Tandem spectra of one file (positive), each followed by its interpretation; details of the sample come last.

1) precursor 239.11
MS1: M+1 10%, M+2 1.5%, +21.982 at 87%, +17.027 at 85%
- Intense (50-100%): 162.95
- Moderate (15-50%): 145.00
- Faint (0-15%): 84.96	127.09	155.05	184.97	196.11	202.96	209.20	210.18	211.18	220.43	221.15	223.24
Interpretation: Tentative composition C9H19O7+. The call may need more than this one scan. It comes off at 10.7 min. CE 35.

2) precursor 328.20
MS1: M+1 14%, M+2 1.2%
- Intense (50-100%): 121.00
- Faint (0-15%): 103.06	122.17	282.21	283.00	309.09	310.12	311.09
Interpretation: Tentative composition C13H30NO8+. The call may need more than this one scan. It comes off at 14.0 min. CE 35.

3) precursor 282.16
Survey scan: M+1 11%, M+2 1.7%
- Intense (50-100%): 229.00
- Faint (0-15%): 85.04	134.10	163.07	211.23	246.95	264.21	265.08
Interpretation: Tentative composition C11H24NO7+. The call may need more than this one scan. It comes off at 13.5 min. CE 35.

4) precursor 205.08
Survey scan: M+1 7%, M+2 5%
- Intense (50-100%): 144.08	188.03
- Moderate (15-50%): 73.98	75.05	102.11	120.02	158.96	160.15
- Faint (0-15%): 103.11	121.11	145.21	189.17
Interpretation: Tentative composition C7H13N2O5+. The call may need more than this one scan. It comes off at 10.3 min. CE 35.

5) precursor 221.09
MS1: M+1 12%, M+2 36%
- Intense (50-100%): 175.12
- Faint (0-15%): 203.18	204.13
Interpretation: Tentative composition C11H13N2O3+. The call may need more than this one scan. It comes off at 12.0 min. CE 35.

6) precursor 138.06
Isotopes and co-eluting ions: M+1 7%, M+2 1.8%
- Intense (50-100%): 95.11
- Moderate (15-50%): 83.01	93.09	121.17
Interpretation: Tentative composition C7H8NO2+. The call may need more than this one scan. It comes off at 6.9 min. CE 35.

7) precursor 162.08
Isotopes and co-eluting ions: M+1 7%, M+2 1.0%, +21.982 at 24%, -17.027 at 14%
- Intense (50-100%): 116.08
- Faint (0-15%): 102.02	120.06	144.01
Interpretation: Tentative composition C6H12NO4+. The call may need more than this one scan. It comes off at 10.6 min. CE 35.

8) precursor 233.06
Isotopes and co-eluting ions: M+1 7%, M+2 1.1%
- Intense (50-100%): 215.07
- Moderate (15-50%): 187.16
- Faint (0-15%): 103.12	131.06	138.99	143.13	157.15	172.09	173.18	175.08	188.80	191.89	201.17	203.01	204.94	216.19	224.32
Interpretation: Tentative composition C7H14NaO7+. The call may need more than this one scan. It comes off at 7.1 min. CE 35.

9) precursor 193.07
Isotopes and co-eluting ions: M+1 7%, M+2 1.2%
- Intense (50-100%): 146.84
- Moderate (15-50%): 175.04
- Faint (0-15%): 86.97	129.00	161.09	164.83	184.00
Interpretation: Tentative composition C7H13O6+. The call may need more than this one scan. It comes off at 7.1 min. CE 35.

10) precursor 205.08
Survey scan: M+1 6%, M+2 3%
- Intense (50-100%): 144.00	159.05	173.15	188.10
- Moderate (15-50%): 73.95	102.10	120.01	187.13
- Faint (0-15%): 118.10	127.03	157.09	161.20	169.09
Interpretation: Tentative composition C7H13N2O5+. The call may need more than this one scan. It comes off at 7.2 min. CE 35.

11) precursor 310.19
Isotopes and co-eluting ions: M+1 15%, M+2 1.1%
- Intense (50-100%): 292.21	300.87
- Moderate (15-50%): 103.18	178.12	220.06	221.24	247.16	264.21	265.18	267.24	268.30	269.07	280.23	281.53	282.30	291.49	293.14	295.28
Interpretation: Tentative composition C13H28NO7+. The call may need more than this one scan. It comes off at 13.7 min. CE 35.

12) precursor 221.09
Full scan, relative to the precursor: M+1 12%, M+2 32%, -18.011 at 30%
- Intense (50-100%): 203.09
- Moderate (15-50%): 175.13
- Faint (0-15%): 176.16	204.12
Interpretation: Tentative composition C11H13N2O3+. The call may need more than this one scan. It comes off at 13.4 min. CE 35.

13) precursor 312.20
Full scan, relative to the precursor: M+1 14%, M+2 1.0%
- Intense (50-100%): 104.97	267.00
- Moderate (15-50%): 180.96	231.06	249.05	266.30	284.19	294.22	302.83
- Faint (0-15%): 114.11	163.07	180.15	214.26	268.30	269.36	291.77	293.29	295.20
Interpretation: Tentative composition C13H30NO7+. The call may need more than this one scan. It comes off at 13.7 min. CE 35.

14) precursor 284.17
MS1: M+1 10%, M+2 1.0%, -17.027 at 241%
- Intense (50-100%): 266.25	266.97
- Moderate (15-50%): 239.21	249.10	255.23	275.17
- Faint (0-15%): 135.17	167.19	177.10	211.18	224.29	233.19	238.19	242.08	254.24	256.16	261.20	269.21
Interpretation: Tentative composition C11H26NO7+. The call may need more than this one scan. It comes off at 13.7 min. CE 35.

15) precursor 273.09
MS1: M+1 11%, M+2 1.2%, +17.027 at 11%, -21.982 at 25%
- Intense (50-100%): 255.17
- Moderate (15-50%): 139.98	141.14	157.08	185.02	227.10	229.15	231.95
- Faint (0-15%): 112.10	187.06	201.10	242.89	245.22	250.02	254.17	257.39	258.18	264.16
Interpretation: Tentative composition C10H18NaO7+. The call may need more than this one scan. It comes off at 13.3 min. CE 35.

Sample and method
Listed for the study as a whole: Medicago truncatula, blank sample
MS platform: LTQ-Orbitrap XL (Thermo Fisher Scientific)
Run details: cultivar: Jemalong A17; organism: Medicago truncatula; tissue: shoot; treatment: 15N-labeled
Study: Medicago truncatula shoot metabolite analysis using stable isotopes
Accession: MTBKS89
